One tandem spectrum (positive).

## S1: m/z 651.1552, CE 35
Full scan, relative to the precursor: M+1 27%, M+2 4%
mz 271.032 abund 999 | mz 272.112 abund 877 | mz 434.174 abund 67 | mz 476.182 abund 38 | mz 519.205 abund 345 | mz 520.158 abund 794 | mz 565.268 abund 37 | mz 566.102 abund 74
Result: Ion formula C29H31O17+; adduct and structure open. A better scan would help confirm this. Retention time: 50.9 min.

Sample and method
Listed for the study as a whole: Petroselinum crispum, blank sample
Mass spectrometer: LTQ-FT (Thermo Fisher Scientific)
Sample metadata: cultivar: Paramount; tissue: shoot; organism: Petroselinum crispum
Title: LC-MS analysis of parsley
